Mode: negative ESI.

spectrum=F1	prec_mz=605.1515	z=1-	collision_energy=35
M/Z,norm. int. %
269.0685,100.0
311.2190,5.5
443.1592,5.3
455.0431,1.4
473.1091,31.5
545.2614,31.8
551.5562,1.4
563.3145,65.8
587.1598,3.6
The ion is C28H29O15-. A better scan would help confirm this. Retention time: 87.7 min.

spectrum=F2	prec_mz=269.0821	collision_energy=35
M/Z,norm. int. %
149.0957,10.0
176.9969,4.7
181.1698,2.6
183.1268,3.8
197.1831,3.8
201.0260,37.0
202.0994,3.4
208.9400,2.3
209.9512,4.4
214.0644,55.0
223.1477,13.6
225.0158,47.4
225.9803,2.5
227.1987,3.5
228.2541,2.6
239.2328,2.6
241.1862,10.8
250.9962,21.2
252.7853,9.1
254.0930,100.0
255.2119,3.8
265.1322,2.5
Best ion formula, uncertain: C16H13O4-. A better scan would help confirm this. Much of the strong signal is not assigned to this ion. Retention time: 87.5 min.

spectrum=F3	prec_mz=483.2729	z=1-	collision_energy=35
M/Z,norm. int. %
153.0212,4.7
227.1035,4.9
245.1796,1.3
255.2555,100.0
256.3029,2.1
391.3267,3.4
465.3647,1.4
Best ion formula, uncertain: C22H44O9P-. A better scan would help confirm this. Much of the strong signal is not assigned to this ion. Retention time: 87.5 min.

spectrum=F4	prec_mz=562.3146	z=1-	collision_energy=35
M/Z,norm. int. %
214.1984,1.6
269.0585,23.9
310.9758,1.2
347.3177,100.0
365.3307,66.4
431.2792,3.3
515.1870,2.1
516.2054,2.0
A weak lead: LPC 18:3, C26H48NO7P, [M+HCOO]-. Retention time: 87.9 min.
Peak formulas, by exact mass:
- 347.3177 C20H43O4-
- 269.0585 C12H14O5P-

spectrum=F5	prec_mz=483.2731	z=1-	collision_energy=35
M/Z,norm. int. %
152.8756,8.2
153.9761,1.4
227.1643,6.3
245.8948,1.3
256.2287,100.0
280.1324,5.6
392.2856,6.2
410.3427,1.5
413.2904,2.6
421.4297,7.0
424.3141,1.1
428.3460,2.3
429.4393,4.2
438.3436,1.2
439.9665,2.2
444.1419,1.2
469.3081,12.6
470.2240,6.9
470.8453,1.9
Best ion formula, uncertain: C22H44O9P-. A better scan would help confirm this. Much of the strong signal is not assigned to this ion. Retention time: 88.2 min.

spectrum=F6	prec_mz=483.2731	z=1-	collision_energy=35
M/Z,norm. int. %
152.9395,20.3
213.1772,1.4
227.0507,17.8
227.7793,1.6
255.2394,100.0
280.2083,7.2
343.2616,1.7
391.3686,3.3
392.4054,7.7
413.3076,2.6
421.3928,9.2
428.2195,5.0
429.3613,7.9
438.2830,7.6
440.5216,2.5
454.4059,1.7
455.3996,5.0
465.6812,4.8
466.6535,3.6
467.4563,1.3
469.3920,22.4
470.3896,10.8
Best ion formula, uncertain: C22H44O9P-. Much of the strong signal is not assigned to this ion. Retention time: 87.7 min.

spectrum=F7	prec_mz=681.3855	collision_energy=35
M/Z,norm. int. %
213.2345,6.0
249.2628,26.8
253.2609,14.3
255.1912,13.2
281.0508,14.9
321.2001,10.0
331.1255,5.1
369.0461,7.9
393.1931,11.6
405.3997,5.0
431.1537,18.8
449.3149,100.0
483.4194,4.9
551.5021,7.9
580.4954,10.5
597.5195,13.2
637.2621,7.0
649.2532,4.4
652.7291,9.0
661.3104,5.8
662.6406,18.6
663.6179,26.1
Best ion formula, uncertain: C36H57O12-. A better scan would help confirm this. Retention time: 88.0 min.

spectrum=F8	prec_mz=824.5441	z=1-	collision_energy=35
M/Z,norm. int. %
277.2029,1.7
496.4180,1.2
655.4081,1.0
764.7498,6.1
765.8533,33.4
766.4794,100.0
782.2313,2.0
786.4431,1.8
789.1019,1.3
Best ion formula, uncertain: C45H79NO10P-. Retention time: 87.6 min.
Peak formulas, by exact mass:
- 766.4794 C42H71O10P-•

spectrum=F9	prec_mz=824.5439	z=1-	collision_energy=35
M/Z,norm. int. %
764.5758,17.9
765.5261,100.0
Best ion formula, uncertain: C45H79NO10P-. A better scan would help confirm this. Retention time: 87.8 min.

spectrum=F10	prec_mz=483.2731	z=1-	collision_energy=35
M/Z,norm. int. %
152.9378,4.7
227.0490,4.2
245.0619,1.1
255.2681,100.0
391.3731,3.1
Best ion formula, uncertain: C22H44O9P-. A better scan would help confirm this. Retention time: 88.1 min.

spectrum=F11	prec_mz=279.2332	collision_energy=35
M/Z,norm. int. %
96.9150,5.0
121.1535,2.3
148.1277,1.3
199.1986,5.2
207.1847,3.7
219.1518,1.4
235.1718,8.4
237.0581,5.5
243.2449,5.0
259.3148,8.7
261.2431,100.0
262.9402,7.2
Best ion formula, uncertain: C18H31O2-. May be an in-source fragment. Much of the strong signal is not assigned to this ion. Retention time: 87.6 min.

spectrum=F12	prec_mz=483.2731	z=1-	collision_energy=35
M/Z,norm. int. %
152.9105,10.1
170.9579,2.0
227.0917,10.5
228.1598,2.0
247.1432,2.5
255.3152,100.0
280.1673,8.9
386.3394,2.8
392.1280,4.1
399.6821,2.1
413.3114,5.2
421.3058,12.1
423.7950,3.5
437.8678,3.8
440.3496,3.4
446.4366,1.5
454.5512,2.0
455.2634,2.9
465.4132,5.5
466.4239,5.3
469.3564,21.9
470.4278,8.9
Best ion formula, uncertain: C22H44O9P-. A better scan would help confirm this. Much of the strong signal is not assigned to this ion. Retention time: 87.7 min.

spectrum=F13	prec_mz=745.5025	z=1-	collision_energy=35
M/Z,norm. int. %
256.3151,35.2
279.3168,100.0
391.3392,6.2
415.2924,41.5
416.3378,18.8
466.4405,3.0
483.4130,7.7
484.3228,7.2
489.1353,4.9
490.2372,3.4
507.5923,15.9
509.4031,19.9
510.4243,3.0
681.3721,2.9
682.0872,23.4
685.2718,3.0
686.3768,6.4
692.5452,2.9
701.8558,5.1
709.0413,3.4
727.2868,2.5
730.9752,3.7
Best ion formula, uncertain: C40H74O10P-. This ion alone may not settle the call. Much of the strong signal is not assigned to this ion. Retention time: 87.8 min.

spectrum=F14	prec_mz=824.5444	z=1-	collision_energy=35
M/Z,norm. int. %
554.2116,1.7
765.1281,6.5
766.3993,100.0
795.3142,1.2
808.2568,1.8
Best ion formula, uncertain: C45H79NO10P-. Much of the strong signal is not assigned to this ion. Retention time: 87.6 min.

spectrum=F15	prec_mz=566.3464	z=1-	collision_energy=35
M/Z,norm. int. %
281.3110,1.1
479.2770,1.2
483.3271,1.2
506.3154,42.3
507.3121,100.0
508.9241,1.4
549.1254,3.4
Best ion formula, uncertain: C27H53NO9P-. A better scan would help confirm this. Retention time: 87.8 min.

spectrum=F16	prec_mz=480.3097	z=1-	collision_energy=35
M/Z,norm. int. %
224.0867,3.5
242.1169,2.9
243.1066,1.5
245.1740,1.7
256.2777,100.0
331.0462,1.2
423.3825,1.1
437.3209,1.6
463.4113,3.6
Best ion formula, uncertain: C23H47NO7P-. A better scan would help confirm this. Retention time: 87.4 min.
Candidates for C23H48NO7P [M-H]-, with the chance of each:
- CCCCCCCCCCCCCCCC(=O)OCC(O)COP(=O)(O)OCCN(C)C, p=11%
- CCCCCCCCCCCCCCCC(=O)OC(COCC)COP(=O)(O)OCCN, p=4%
- something else, p=85%

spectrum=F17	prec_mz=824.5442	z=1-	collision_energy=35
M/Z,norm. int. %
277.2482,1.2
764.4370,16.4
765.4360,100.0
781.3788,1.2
Best ion formula, uncertain: C45H79NO10P-. Much of the strong signal is not assigned to this ion. Retention time: 87.8 min.

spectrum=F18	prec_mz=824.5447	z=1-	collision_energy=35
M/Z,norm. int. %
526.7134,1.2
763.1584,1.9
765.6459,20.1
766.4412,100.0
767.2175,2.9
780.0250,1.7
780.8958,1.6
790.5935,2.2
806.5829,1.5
Best ion formula, uncertain: C45H79NO10P-. Much of the strong signal is not assigned to this ion. Retention time: 88.2 min.

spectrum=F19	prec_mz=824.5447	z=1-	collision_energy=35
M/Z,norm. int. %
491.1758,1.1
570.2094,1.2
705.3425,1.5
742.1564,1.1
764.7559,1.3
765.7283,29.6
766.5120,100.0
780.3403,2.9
Best ion formula, uncertain: C45H79NO10P-. A better scan would help confirm this. Retention time: 88.2 min.

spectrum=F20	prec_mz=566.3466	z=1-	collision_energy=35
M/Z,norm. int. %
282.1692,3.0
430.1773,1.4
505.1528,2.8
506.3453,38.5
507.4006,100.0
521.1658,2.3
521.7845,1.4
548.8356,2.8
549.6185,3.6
Best ion formula, uncertain: C27H53NO9P-. Much of the strong signal is not assigned to this ion. Retention time: 87.7 min.

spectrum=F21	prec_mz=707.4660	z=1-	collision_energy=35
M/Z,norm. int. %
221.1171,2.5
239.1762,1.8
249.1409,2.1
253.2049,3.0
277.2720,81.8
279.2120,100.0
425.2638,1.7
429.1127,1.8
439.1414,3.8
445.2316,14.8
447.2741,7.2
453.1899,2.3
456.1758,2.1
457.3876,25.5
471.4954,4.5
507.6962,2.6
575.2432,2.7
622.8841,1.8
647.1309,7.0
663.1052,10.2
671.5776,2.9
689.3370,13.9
Best ion formula, uncertain: C40H68O8P-. A better scan would help confirm this. Retention time: 87.7 min.

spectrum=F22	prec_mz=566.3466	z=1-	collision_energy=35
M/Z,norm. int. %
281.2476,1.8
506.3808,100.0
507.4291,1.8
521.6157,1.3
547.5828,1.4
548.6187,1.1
Best ion formula, uncertain: C27H53NO9P-. Much of the strong signal is not assigned to this ion. Retention time: 87.6 min.

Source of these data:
Listed for the study as a whole: Petroselinum crispum, blank sample
Acquired on: LTQ-FT (Thermo Fisher Scientific)
This injection: cultivar: Paramount; tissue: shoot; treatment: greenhouse grown, 34S labeled; organism: Petroselinum crispum
Data set: LC-MS analysis of parsley
